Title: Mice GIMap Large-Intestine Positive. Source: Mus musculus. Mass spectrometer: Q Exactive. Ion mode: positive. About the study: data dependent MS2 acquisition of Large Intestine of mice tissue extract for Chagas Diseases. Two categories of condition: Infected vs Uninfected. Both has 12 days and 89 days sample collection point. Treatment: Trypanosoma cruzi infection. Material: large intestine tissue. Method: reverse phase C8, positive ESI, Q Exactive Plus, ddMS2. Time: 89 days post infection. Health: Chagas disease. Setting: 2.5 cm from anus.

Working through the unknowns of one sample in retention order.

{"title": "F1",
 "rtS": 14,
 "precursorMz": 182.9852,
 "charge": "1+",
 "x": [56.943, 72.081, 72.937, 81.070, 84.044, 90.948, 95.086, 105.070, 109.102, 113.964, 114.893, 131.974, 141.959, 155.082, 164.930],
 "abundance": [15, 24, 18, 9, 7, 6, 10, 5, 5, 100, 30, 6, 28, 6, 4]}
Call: Reads as inorganic or metal-containing ion.

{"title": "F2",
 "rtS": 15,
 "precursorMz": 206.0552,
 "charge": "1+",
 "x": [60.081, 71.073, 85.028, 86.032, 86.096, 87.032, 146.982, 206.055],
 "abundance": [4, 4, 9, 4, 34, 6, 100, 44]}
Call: Fragments: 146.982 C2H5NaO4P+, 86.096 C5H12N+, 60.081 C3H10N+. Likely Phosphocholine, C[N+](C)(C)CCOP(=O)([O-])O (C5H14NO4P, [M+Na]+). Likely class: Organic phosphoric acids and derivatives.
Chance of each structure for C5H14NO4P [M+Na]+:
- Phosphocholine, C[N+](C)(C)CCOP(=O)([O-])O: 0.90
- other: 0.10

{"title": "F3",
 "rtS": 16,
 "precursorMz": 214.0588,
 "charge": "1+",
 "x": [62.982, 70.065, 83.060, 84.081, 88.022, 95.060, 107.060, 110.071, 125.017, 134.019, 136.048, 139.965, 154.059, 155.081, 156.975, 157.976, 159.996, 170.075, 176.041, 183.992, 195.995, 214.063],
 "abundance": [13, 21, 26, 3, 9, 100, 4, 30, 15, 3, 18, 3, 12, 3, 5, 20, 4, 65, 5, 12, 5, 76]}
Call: Tentatively Citrulline, NC(=O)NCCCC(N)C(=O)O (C6H13N3O3, [M+K]+). Another ion of the same compound would help confirm this.

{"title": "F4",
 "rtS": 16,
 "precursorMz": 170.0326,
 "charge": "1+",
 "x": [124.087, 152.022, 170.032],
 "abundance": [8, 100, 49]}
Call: Likely Creatine, CN(CC(=O)O)C(=N)N (C4H9N3O2, [M+K]+). Likely class: Carboxylic acids and derivatives. Another ion of the same compound would help confirm this.

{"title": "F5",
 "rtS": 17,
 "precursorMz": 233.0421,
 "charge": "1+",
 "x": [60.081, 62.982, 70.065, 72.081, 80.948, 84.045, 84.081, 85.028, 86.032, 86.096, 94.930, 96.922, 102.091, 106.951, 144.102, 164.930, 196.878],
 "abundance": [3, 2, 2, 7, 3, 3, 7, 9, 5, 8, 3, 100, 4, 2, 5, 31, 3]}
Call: Ion formula probably C7H14KO6+. Another ion of the same compound would help confirm this.

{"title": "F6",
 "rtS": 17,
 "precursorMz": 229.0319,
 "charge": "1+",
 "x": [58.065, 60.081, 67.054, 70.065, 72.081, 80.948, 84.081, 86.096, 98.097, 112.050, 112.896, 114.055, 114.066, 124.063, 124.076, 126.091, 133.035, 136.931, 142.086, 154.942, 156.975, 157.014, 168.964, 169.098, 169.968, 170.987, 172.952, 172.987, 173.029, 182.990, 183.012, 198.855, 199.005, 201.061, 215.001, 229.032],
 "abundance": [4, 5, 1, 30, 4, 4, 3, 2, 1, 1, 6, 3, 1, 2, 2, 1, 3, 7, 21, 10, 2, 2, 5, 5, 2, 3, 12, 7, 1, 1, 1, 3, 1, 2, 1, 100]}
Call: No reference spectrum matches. Formula: undetermined. Low-mass fragments fit 157.014 C6H5O5+.

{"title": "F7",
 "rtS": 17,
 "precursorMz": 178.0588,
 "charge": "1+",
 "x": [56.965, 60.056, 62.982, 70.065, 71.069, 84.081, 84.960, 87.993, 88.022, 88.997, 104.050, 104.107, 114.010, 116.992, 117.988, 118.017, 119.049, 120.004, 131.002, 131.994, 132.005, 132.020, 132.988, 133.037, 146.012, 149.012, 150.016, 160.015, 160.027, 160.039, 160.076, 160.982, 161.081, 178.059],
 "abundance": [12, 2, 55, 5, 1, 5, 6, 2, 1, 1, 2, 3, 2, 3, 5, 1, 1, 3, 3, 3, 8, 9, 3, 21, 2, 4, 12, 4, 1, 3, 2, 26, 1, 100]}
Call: Peaks explained: 133.037 C5H6N2NaO+, 132.005 C5H3NNaO2+, 70.065 C4H8N+. Composition C6H9N3NaO2+; not identified further.

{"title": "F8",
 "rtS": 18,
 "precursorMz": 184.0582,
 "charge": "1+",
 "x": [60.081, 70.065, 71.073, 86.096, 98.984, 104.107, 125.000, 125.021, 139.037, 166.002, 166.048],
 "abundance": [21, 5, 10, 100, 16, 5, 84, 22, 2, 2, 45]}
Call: Assigned ions: 166.048 C6H9NNaO3+, 125.021 C4H6NaO3+, 60.081 C3H10N+. Ion formula probably C6H11NNaO4+.

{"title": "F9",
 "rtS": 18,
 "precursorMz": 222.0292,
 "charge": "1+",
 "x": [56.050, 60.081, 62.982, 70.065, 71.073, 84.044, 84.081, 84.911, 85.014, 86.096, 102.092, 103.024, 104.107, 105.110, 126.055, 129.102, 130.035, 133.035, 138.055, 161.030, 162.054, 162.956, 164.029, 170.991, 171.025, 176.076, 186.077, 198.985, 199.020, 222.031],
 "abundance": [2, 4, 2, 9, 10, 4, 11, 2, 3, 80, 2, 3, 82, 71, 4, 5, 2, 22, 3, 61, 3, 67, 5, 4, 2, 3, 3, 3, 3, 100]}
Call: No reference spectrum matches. Formula: undetermined. Mass differences fit C3H9N to 162.956. Low-mass fragments fit 70.065 C4H8N+.

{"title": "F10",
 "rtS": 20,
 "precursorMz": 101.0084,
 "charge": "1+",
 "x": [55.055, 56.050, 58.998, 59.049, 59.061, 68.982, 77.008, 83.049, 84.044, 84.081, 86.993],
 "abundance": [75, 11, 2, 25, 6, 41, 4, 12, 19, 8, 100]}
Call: Probably not a sample metabolite as such: magnesium adduct ion, MgC2H5O3+.

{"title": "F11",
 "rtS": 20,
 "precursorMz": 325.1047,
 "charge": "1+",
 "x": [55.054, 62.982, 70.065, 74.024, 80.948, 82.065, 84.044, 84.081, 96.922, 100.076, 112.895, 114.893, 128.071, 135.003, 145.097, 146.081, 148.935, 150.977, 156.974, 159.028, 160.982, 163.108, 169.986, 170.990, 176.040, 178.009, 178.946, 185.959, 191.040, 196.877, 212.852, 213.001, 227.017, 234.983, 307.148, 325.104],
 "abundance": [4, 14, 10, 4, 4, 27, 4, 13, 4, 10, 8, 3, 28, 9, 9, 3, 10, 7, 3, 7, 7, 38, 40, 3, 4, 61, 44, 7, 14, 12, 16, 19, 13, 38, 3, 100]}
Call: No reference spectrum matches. Formula: undetermined. Low-mass fragments fit 163.108 C6H15N2O3+, 145.097 C6H13N2O2+, 128.071 C6H10NO2+, 100.076 C5H10NO+, 84.081 C5H10N+, 82.065 C5H8N+, 74.024 C2H4NO2+, 70.065 C4H8N+. Often a marker: 84.081 (lysine or pipecolate immonium), 70.065 (proline immonium); isomers are possible.

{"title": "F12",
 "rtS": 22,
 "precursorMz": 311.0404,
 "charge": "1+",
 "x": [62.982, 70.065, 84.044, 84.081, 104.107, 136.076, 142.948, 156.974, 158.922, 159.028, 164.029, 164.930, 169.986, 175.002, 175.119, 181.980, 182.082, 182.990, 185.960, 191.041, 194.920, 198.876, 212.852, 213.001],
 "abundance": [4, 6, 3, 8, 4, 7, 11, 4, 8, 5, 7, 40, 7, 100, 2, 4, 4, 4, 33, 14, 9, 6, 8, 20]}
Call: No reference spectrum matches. Formula: undetermined. Low-mass fragments fit 84.081 C5H10N+, 70.065 C4H8N+.

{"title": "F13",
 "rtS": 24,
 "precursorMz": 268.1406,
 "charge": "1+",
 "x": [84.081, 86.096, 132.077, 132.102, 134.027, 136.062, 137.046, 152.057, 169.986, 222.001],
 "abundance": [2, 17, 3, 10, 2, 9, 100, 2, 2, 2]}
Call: Main product ions: 137.046 C5H5N4O+, 86.096 C5H12N+. Likely formula C11H17N5O3 ([M+H]+, ion C11H18N5O3+). Likely class: Carboxylic acids and derivatives.

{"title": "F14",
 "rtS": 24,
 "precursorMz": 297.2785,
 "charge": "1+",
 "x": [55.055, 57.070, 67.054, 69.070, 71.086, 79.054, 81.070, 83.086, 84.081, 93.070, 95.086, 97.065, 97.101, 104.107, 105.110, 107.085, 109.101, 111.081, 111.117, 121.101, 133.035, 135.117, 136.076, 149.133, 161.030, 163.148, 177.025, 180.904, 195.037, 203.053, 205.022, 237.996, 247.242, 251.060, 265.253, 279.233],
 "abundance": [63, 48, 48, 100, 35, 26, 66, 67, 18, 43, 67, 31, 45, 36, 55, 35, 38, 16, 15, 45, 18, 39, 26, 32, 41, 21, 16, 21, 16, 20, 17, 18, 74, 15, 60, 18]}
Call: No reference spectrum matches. Formula: undetermined. Mass differences fit CH4O to 265.253. Low-mass fragments fit 97.101 C7H13+, 95.086 C7H11+, 83.086 C6H11+, 81.070 C6H9+, 69.070 C5H9+, 67.054 C5H7+, 57.070 C4H9+, 55.055 C4H7+.

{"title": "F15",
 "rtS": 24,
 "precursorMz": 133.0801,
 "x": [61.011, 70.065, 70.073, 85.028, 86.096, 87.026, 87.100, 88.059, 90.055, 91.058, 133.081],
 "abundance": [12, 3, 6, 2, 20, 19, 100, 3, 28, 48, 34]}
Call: Composition C4H10N3O2+; not identified further. The selected precursor is its M+1 isotope peak.
